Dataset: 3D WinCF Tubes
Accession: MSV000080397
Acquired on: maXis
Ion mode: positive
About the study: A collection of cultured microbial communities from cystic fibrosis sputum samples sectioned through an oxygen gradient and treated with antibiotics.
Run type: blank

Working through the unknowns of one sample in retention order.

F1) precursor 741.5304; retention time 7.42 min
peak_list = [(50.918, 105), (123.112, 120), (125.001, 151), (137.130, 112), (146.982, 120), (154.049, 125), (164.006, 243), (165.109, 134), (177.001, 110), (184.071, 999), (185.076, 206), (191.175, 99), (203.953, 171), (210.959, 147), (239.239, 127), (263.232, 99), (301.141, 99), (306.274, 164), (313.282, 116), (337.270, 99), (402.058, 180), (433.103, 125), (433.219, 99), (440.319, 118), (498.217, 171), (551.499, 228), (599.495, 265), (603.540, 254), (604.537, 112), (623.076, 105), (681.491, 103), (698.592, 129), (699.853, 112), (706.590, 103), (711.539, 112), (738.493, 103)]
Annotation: Best ion formula, uncertain: C41H75NO8P+. The selected precursor is its M+1 isotope peak.

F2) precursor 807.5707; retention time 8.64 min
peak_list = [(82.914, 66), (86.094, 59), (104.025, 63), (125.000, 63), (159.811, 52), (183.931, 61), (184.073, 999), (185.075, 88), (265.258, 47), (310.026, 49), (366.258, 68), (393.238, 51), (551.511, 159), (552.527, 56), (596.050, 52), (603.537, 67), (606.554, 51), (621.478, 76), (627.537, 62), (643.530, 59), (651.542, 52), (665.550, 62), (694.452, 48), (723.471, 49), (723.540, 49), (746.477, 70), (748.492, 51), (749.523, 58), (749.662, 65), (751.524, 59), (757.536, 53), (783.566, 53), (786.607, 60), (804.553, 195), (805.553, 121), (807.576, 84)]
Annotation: Tentatively the lipid PC 38:6 (C46H80NO8P, [M+H]+). The selected precursor is its M+1 isotope peak.

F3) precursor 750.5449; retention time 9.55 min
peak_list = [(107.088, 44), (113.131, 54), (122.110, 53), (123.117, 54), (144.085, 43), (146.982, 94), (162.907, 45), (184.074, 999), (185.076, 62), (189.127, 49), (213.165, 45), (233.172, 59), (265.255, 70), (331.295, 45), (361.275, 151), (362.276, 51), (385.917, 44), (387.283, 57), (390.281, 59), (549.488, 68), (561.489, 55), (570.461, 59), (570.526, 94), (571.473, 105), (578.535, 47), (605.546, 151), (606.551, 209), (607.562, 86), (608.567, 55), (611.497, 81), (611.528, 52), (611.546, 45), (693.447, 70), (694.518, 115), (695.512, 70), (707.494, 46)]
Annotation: Best ion formula, uncertain: C43H77NO7P+.
Peaks: 707.494 = C41H72O7P+ (C2H5N lost); 694.518 = C40H73NO6P+ (C3H4O lost); 607.562 = C39H75O4+ (C4H2NO3P lost); 605.546 = C39H73O4+ (C4H4NO3P lost); 549.488 = C35H65O4+; 233.172 = C12H25O4+; 213.165 = C16H21+; 189.127 = C13H17O+; 123.117 = C9H15+

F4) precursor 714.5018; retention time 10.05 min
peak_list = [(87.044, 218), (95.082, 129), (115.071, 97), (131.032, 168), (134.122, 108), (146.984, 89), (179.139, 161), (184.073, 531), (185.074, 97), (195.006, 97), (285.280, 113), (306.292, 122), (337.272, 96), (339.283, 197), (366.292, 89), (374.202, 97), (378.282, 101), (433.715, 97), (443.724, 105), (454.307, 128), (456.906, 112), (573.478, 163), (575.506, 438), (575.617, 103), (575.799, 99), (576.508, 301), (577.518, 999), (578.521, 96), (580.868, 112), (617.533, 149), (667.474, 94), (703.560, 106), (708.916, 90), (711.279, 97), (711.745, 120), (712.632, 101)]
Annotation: Best ion formula, uncertain: C39H73NO8P+. This scan alone may not settle the call.
Peaks: 577.518 = C37H69O4+ (C2H4NO4P lost); 575.506 = C37H67O4+ (C2H6NO4P lost); 454.307 = C25H45NO4P+; 337.272 = C21H37O3+; 285.280 = C18H37O2+; 146.984 = C4H4O4P+; 131.032 = C5H7O4+; 87.044 = C4H7O2+

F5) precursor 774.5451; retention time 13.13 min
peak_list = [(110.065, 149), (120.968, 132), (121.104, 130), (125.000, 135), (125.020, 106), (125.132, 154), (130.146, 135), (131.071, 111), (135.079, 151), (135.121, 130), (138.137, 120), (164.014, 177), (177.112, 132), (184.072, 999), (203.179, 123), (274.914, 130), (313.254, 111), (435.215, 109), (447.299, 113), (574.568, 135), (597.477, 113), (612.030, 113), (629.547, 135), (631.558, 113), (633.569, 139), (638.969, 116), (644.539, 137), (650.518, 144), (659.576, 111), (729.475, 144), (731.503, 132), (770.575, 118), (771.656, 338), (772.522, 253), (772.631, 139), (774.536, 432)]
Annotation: Best ion formula, uncertain: C45H77NO7P+.
Peaks: 774.536 = C45H77NO7P+ (precursor); 731.503 = C43H72O7P+ (C2H5N lost); 629.547 = C41H73O4+ (C4H4NO3P lost); 447.299 = C27H44O3P+; 313.254 = C22H33O+; 203.179 = C15H23+; 135.079 = C9H11O+; 131.071 = C6H11O3+; 125.132 = C9H17+; 125.000 = C2H6O4P+; 120.968 = C2H2O4P+
